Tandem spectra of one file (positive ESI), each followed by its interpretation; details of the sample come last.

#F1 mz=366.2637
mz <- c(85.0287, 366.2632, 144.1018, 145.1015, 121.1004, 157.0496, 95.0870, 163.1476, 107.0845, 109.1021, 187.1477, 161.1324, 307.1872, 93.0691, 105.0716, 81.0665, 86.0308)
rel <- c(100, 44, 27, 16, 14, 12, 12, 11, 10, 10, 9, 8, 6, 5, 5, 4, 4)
Likely the lipid CAR 14:3 (C21H35NO4, [M+H]+). Retention time: 5.4 min.
Fragment ions: 85.0287 = C4H5O2+ | 93.0691 = C7H9+ | 107.0845 = C8H11+ | 121.1004 = C9H13+ | 144.1018 = C7H14NO2+ | 145.1015 = C11H13+ | 157.0496 = C7H9O4+ | 161.1324 = C12H17+ | 163.1476 = C12H19+ | 187.1477 = C14H19+ | 366.2632 = C21H36NO4+ precursor

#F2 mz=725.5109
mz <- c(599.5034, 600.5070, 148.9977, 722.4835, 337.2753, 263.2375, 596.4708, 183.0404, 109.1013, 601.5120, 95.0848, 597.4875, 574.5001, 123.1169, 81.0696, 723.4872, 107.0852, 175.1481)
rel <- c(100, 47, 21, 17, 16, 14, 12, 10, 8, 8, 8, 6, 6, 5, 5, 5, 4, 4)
Likely formula C41H73O8P ([M+H]+, ion C41H74O8P+). Retention time: 9.8 min.
Candidates for C41H73O8P [M+H]+, with the chance of each: CCCCCC=CCC=CCCCCCCCC(=O)OCC(COP(=O)(O)OCC)OC(=O)CCCCCCCC=CCC=CCCCCC 0.30 | CCC=CCC=CCC=CCCCCCCCCCC(=O)OC(COC(=O)CCCCCCCC=CCCCCCC)COP(=O)(O)OCC 0.09 | none of these 0.61
Fragment ions: 81.0696 = C6H9+ | 95.0848 = C7H11+ | 107.0852 = C8H11+ | 109.1013 = C8H13+ | 123.1169 = C9H15+ | 175.1481 = C13H19+ | 263.2375 = C18H31O+ | 597.4875 = C39H65O4+ | 599.5034 = C39H67O4+

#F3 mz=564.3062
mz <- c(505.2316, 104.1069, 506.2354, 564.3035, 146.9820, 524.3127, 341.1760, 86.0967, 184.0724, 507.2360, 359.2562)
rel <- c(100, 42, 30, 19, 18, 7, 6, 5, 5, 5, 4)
Likely the lipid LPC 20:5 (C28H48NO7P, [M+Na]+). Retention time: 6.2 min.
Fragment ions: 86.0967 = C5H12N+ | 104.1069 = C5H14NO+ | 146.9820 = C2H5NaO4P+ | 359.2562 = C21H36NaO3+ | 505.2316 = C25H39NaO7P+ (C3H9N lost) | 524.3127 = C28H47NO6P+ (HNaO lost)

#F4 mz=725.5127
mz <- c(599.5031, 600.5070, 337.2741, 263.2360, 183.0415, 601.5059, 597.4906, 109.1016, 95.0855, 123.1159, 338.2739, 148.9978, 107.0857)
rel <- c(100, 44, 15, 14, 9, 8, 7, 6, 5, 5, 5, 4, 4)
Likely formula C41H73O8P ([M+H]+, ion C41H74O8P+). Retention time: 9.2 min.
Candidates for C41H73O8P [M+H]+, with the chance of each: CCCCCC=CCC=CCCCCCCCC(=O)OCC(COP(=O)(O)OCC)OC(=O)CCCCCCCC=CCC=CCCCCC 0.30 | CCC=CCC=CCC=CCCCCCCCCCC(=O)OC(COC(=O)CCCCCCCC=CCCCCCC)COP(=O)(O)OCC 0.09 | none of these 0.61
Fragment ions: 95.0855 = C7H11+ | 107.0857 = C8H11+ | 109.1016 = C8H13+ | 123.1159 = C9H15+ | 183.0415 = C5H12O5P+ | 263.2360 = C18H31O+ | 337.2741 = C21H37O3+ | 599.5031 = C39H67O4+

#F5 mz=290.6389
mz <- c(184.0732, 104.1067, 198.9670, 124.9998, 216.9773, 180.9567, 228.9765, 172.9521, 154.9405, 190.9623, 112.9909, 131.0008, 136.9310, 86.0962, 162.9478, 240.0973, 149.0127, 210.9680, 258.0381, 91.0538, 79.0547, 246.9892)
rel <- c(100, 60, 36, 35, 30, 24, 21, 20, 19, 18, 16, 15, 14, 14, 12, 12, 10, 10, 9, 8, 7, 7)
Small ions: 86.0962 C5H12N+, 79.0547 C6H7+. No confident formula. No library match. Retention time: 6.2 min.

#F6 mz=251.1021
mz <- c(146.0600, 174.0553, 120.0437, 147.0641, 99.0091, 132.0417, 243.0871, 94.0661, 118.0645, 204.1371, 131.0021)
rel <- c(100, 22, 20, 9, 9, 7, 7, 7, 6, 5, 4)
Likely 2-acetamido-4-(2-aminophenyl)-4-oxobutanoic acid, CC(=O)NC(CC(=O)c1ccccc1N)C(=O)O (C12H14N2O4, [M+H]+). Likely class: Organooxygen compounds. Retention time: 3.3 min.
Candidates for C12H14N2O4 [M+H]+, with the chance of each: 2-acetamido-4-(2-aminophenyl)-4-oxobutanoic acid, CC(=O)NC(CC(=O)c1ccccc1N)C(=O)O 0.83 | none of these 0.17
Fragment ions: 118.0645 = C8H8N+ | 120.0437 = C7H6NO+ from *C(=O)c1ccccc1N | 146.0600 = C9H8NO+ | 174.0553 = C10H8NO2+ (C2H7NO2 lost)

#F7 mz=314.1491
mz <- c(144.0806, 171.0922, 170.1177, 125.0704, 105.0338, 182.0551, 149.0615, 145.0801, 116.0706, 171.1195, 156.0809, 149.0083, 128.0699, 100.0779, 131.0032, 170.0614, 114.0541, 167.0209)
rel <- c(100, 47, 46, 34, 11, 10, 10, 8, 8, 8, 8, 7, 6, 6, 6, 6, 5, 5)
Likely formula C17H19N3O3 ([M+H]+, ion C17H20N3O3+). Retention time: 3.4 min.
Candidates for C17H19N3O3 [M+H]+, with the chance of each: O=C(O)C1CCCN1C(=O)C1Cc2c([nH]c3ccccc23)CN1 (in silico) 0.19 | none of these 0.81
Fragment ions: 105.0338 = C7H5O+ | 114.0541 = C5H8NO2+ | 116.0706 = C5H10NO2+ | 125.0704 = C6H9N2O+ | 128.0699 = C6H10NO2+ | 144.0806 = C10H10N+ | 156.0809 = C11H10N+ | 170.1177 = C9H16NO2+ | 171.0922 = C11H11N2+ | 182.0551 = C7H8N3O3+

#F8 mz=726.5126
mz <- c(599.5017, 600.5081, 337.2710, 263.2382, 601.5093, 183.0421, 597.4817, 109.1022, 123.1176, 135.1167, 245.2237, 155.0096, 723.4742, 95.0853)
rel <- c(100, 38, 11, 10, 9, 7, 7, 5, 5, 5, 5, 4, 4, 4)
Tentatively CCC=CCC=CCC=CCCCCCC(=O)OC(COC(=O)CCCCCCCCCC=CCCCCCCCC)COP(=O)(O)OCC or a related isomer (C41H73O8P, [M+H]+). What was isolated is the M+1 isotope of that ion. Retention time: 9.8 min.

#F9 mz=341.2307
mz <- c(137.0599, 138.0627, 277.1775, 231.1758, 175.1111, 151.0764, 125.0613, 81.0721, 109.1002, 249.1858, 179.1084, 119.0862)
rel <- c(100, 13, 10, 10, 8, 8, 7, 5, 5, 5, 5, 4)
Small ions: 137.0599 C8H9O2+. Tentative formulas, best first: C19H33O5+ (32% of fragment height). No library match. Retention time: 6.6 min.

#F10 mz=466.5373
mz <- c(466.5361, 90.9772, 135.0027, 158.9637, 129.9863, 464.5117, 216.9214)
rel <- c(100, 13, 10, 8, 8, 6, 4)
Reads as inorganic or metal-containing ion. Retention time: 12.1 min.

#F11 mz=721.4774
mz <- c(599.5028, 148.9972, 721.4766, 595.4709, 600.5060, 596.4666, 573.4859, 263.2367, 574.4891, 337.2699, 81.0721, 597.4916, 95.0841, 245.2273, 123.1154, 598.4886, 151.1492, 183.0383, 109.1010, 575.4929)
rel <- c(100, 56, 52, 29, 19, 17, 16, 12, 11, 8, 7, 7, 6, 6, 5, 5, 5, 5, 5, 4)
Tentative composition C39H71NaO8P+. Retention time: 9.5 min.

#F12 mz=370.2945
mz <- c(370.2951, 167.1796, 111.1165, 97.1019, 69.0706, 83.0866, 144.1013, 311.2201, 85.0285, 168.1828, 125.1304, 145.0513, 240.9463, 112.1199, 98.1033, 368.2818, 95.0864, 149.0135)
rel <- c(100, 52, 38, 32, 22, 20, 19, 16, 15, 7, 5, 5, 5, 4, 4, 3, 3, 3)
A weak lead: CAR 14:1, C21H40NO4, [M]+. This scan alone may not settle the call. Retention time: 5.9 min.
Fragment ions: 69.0706 = C5H9+ | 85.0285 = C4H5O2+ | 95.0864 = C7H11+ | 97.1019 = C7H13+ | 111.1165 = C8H15+ | 144.1013 = C7H14NO2+ | 167.1796 = C12H23+ | 370.2951 = C21H40NO4+ precursor

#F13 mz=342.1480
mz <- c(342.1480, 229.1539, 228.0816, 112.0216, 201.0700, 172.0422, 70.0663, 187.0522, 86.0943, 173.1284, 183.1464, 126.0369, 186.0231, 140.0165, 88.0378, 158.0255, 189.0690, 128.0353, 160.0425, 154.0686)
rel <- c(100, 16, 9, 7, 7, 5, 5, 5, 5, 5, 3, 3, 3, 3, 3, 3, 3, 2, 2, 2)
Small ions: 173.1284 C8H17N2O2+. Tentative formulas, best first: C15H24N3O4S+ (56% of fragment height). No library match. Retention time: 3.4 min.

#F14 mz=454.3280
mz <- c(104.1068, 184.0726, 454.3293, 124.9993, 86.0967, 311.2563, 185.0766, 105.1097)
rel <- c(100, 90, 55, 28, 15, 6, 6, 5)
Likely the lipid LPC O-14:0 (C22H48NO6P, [M+H]+). Retention time: 6.2 min.
Fragment ions: 86.0967 = C5H12N+ | 104.1068 = C5H14NO+ | 124.9993 = C2H6O4P+ | 184.0726 = C5H15NO4P+ | 454.3293 = C22H49NO6P+ precursor

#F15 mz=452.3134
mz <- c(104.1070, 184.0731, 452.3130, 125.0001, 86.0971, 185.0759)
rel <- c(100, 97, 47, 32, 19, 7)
A weak lead: LPC O-14:1, C22H46NO6P, [M+H]+. Retention time: 6.0 min.
Fragment ions: 86.0971 = C5H12N+ | 104.1070 = C5H14NO+ | 125.0001 = C2H6O4P+ | 184.0731 = C5H15NO4P+ | 452.3130 = C22H47NO6P+ precursor

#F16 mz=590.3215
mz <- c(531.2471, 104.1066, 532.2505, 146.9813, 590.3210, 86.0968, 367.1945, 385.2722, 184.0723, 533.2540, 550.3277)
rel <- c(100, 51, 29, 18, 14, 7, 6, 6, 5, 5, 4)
A weak lead: LPC 22:6, C30H50NO7P, [M+Na]+. Retention time: 6.5 min.
Fragment ions: 86.0968 = C5H12N+ | 104.1066 = C5H14NO+ | 146.9813 = C2H5NaO4P+ | 531.2471 = C27H41NaO7P+ (C3H9N lost) | 590.3210 = C30H50NNaO7P+ precursor

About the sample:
Source given for the study: food metagenome
Mass spectrometer: maXis
Preparation in this study: Foods extracted in ethanol; C18 reversed-phase UHPLC on a Bruker maXis Impact, positive polarity LC-MS/MS.
Run details: method: C18 RP-UHPLC, positive mode, maXis Impact; extract: ethanol; material: food; dose: 10x dilution
Data set: FOOD Project - Plate 1
Keywords: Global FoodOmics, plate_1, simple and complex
